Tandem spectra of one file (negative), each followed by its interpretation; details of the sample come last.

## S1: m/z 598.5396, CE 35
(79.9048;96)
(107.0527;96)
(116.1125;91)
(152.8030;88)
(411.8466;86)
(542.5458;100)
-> Likely inorganic or metal-containing ion. (p = 0.65). It comes off at 8.5 min.

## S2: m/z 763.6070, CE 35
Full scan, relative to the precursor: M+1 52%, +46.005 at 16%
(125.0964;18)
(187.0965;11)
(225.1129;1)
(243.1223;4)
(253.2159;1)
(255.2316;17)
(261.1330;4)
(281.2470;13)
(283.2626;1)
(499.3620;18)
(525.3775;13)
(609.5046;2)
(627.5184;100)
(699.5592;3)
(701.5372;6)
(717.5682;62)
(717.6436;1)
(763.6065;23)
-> Ion formula probably C46H83O8-. It comes off at 8.5 min.
Annotated peaks: 763.6065 C46H83O8- precursor | 717.5682 C44H77O7- (loss of C2H6O) | 701.5372 C43H73O7- (loss of C3H10O) | 627.5184 C37H71O7- | 525.3775 C30H53O7- | 499.3620 C28H51O7- | 281.2470 C18H33O2- | 261.1330 C12H21O6- | 255.2316 C16H31O2- | 243.1223 C12H19O5- | 187.0965 C9H15O4- | 125.0964 C8H13O-

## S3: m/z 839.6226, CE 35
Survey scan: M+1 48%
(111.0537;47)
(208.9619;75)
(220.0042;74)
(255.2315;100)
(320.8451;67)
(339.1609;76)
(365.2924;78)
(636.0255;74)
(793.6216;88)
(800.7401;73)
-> Ion formula probably C45H89N2NaO8P-. Another ion of the same compound would help confirm this. It comes off at 8.6 min.

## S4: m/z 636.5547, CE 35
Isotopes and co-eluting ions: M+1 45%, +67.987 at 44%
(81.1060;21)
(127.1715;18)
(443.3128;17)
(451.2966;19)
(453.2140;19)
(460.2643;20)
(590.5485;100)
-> Ion formula probably C39H74NO5-. Some main peaks are unassigned, so the spectrum may be mixed. It comes off at 8.6 min.

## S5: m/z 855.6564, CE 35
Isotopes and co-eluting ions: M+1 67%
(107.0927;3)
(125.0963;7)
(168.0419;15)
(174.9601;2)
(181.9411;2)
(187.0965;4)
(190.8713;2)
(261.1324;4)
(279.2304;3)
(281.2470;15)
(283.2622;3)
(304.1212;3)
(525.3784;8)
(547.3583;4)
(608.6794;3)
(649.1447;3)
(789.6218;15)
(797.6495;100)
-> Ion C48H92N2O8P-, likely [M+CH3COO]- of C46H89N2O6P; structure open. Likely class: Sphingolipids. (p = 0.79). It comes off at 8.6 min.
Annotated peaks: 797.6495 C46H90N2O6P- (loss of C2H2O2) | 281.2470 C18H33O2- | 168.0419 C4H11NO4P- | 125.0963 C8H13O-

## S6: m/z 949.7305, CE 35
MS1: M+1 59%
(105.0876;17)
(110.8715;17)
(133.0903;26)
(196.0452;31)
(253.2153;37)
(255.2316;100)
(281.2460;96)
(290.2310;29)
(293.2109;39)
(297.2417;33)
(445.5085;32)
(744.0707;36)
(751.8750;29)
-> Ion formula probably C63H97O6-. This scan alone may not settle the call. (p = 0.73). It comes off at 8.6 min.
Annotated peaks: 297.2417 C18H33O3- | 293.2109 C18H29O3- | 281.2460 C18H33O2- | 255.2316 C16H31O2- | 253.2153 C16H29O2-

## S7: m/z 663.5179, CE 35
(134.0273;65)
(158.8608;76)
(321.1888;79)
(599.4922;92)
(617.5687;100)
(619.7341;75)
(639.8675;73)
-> The ion is C38H70F3O5-. Another ion of the same compound would help confirm this. Some main peaks are unassigned, so the spectrum may be mixed. It comes off at 8.6 min.

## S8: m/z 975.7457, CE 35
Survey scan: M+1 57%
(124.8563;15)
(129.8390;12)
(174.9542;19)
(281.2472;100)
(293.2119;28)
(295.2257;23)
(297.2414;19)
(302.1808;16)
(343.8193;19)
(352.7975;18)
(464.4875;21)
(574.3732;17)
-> Ion formula probably C65H99O6-. This scan alone may not settle the call. (p = 0.73). It comes off at 8.6 min.
Annotated peaks: 297.2414 C18H33O3- | 295.2257 C18H31O3- | 293.2119 C18H29O3- | 281.2472 C18H33O2-

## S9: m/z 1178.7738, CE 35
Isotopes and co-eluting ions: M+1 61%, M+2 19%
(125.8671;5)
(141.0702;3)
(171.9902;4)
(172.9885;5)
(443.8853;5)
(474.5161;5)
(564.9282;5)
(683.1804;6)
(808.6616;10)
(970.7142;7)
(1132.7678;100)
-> Ion formula probably C58H104N11O14-. (p = 0.55). It comes off at 8.6 min.
Annotated peaks: 1132.7678 C57H102N11O12- (loss of CH2O2)

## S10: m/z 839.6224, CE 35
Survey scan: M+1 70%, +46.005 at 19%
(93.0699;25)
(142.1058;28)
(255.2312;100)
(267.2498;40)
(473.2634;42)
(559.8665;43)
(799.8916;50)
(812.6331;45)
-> Ion formula probably C45H89N2NaO8P-. Another ion of the same compound would help confirm this. Some main peaks are unassigned, so the spectrum may be mixed. It comes off at 8.6 min.

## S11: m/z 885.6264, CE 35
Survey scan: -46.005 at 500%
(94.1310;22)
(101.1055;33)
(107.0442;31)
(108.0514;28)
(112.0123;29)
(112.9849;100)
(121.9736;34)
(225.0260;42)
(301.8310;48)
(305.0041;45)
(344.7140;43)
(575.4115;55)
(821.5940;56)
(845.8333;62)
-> Ion formula probably C46H91N2NaO10P-. Another ion of the same compound would help confirm this. It comes off at 8.6 min.

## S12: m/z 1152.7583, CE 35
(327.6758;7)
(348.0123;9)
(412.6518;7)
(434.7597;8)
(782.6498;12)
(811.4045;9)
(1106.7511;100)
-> The ion is C59H110NO20-. Likely class: Sphingolipids. This scan alone may not settle the call. (p = 0.96). It comes off at 8.7 min.
Annotated peaks: 1106.7511 C58H108NO18- (loss of CH2O2) | 782.6498 C46H88NO8-

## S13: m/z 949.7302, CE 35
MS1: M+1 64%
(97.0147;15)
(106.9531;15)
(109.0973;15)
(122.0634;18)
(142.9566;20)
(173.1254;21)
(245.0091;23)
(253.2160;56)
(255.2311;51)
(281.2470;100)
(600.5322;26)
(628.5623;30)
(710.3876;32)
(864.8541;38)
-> Ion formula probably C63H97O6-. It comes off at 8.7 min.
Annotated peaks: 281.2470 C18H33O2- | 255.2311 C16H31O2- | 253.2160 C16H29O2- | 97.0147 CH5O5-

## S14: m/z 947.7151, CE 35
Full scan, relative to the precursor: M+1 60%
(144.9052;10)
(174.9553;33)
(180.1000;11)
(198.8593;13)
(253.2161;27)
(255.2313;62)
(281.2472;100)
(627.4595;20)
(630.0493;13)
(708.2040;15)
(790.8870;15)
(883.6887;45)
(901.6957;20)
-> Ion formula probably C56H97O11-. What was isolated is the M+2 isotope of that ion. (p = 0.62). It comes off at 8.7 min.

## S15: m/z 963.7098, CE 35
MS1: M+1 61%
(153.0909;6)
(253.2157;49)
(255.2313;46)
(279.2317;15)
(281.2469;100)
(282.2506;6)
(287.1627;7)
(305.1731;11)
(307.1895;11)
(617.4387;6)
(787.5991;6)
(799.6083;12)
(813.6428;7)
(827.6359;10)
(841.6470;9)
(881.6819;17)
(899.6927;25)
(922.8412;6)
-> Ion formula probably C56H99O12-. (p = 0.58). It comes off at 8.7 min.
Annotated peaks: 899.6927 C55H95O9- (loss of CH2O2 + H2O) | 881.6819 C55H93O8- (loss of CH6O4) | 841.6470 C52H89O8- | 827.6359 C51H87O8- | 799.6083 C49H83O8- | 787.5991 C48H83O8- | 617.4387 C37H61O7- | 307.1895 C18H27O4- | 305.1731 C18H25O4- | 287.1627 C18H23O3- | 281.2469 C18H33O2- | 279.2317 C18H31O2- | 255.2313 C16H31O2- | 253.2157 C16H29O2- | 153.0909 C9H13O2-

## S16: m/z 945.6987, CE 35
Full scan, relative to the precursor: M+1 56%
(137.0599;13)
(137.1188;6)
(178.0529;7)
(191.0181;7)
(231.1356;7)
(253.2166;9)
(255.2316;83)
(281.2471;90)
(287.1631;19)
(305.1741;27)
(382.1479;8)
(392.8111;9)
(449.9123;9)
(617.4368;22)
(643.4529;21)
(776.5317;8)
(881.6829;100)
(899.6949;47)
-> Ion formula probably C56H97O11-. (p = 0.88). It comes off at 8.7 min.
Annotated peaks: 899.6949 C55H95O9- (loss of CH2O2) | 881.6829 C55H93O8- (loss of CH2O2 + H2O) | 643.4529 C39H63O7- | 617.4368 C37H61O7- | 305.1741 C18H25O4- | 287.1631 C18H23O3- | 281.2471 C18H33O2- | 255.2316 C16H31O2- | 253.2166 C16H29O2- | 191.0181 C6H7O7- | 137.0599 C8H9O2-

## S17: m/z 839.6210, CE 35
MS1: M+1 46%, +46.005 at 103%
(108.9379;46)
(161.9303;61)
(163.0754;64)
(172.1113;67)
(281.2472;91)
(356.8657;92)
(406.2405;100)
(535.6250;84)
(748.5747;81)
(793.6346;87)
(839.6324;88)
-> Ion formula probably C45H89N2NaO8P-. Another ion of the same compound would help confirm this. It comes off at 8.7 min.

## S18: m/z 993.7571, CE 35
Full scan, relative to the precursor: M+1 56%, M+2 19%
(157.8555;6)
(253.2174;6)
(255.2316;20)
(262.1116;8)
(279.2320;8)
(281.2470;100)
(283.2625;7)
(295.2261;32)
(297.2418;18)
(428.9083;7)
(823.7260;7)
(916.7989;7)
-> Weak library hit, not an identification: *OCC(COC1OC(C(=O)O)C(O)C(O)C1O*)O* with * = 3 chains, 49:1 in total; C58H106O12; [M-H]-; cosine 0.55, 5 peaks. It comes off at 8.7 min.

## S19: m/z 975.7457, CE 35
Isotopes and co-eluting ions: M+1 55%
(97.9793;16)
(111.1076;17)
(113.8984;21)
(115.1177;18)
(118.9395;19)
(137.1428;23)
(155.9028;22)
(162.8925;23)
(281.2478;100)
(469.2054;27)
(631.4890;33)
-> Ion formula probably C65H99O6-. It comes off at 8.7 min.

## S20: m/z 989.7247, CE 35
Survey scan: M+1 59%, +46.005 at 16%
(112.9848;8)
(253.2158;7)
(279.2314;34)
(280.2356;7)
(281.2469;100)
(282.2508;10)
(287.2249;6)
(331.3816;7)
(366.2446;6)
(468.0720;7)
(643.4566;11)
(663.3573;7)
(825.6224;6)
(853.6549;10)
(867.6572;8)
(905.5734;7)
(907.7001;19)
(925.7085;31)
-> Ion formula probably C58H101O12-. Another ion of the same compound would help confirm this. (p = 0.61). It comes off at 8.7 min.
Annotated peaks: 925.7085 C57H97O9- (loss of CH2O2 + H2O) | 907.7001 C57H95O8- (loss of CH6O4) | 867.6572 C50H91O11- | 853.6549 C53H89O8- | 825.6224 C51H85O8- | 281.2469 C18H33O2- | 279.2314 C18H31O2- | 253.2158 C16H29O2-

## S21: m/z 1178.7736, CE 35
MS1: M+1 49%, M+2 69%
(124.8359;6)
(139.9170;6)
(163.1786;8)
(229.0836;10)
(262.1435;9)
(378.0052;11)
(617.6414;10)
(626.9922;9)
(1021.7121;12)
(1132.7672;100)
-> Ion formula probably C58H104N11O14-. (p = 0.55). It comes off at 8.7 min.
Annotated peaks: 1132.7672 C57H102N11O12- (loss of CH2O2)

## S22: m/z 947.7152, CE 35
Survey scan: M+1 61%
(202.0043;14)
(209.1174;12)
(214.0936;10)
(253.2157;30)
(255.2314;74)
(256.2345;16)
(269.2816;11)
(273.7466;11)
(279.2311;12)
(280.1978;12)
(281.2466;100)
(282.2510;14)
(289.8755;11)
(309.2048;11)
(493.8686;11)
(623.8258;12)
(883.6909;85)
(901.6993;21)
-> Ion formula probably C56H97O11-. What was isolated is the M+2 isotope of that ion. (p = 0.67). It comes off at 8.7 min.

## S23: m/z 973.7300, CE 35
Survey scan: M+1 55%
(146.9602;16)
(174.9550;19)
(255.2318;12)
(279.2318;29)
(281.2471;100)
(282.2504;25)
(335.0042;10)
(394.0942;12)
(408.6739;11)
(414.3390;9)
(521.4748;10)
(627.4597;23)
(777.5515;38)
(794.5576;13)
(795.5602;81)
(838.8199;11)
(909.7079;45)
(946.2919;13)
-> Ion formula probably C65H97O6-. (p = 0.57). It comes off at 8.7 min.
Annotated peaks: 909.7079 C64H93O3- (loss of CH2O2 + H2O) | 795.5602 C52H75O6- | 281.2471 C18H33O2- | 279.2318 C18H31O2- | 255.2318 C16H31O2-

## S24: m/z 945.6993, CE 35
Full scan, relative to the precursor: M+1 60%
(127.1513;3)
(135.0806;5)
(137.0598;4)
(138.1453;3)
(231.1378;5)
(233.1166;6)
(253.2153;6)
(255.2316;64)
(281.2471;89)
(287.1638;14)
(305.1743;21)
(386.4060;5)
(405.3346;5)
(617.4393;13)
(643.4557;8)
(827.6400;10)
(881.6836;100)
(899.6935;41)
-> Ion formula probably C56H97O11-. (p = 0.88). It comes off at 8.7 min.
Annotated peaks: 899.6935 C55H95O9- (loss of CH2O2) | 881.6836 C55H93O8- (loss of CH2O2 + H2O) | 827.6400 C51H87O8- | 643.4557 C39H63O7- | 617.4393 C37H61O7- | 405.3346 C26H45O3- | 305.1743 C18H25O4- | 287.1638 C18H23O3- | 281.2471 C18H33O2- | 255.2316 C16H31O2- | 253.2153 C16H29O2- | 233.1166 C14H17O3- | 231.1378 C15H19O2- | 137.0598 C8H9O2- | 135.0806 C9H11O-

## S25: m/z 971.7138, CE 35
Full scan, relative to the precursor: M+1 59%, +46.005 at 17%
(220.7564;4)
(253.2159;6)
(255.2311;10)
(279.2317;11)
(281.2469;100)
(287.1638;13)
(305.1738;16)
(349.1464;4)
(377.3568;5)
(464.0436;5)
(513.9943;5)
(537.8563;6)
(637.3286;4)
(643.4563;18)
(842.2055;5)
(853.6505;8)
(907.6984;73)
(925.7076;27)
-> Ion formula probably C58H99O11-. (p = 0.82). It comes off at 8.7 min.
Annotated peaks: 925.7076 C57H97O9- (loss of CH2O2) | 907.6984 C57H95O8- (loss of CH2O2 + H2O) | 853.6505 C53H89O8- | 643.4563 C39H63O7- | 305.1738 C18H25O4- | 287.1638 C18H23O3- | 281.2469 C18H33O2- | 279.2317 C18H31O2- | 255.2311 C16H31O2- | 253.2159 C16H29O2-

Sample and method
Source: Homo sapiens
Mass spectrometer: Obitrap ID-X Tribrid
Sample: decomposition stage: Fresh; material: tibial bone; method: HILIC, negative ESI, metabolomics; time: 2-10 days (fresh, pre-placement); clinical group: deceased body donor
Dataset: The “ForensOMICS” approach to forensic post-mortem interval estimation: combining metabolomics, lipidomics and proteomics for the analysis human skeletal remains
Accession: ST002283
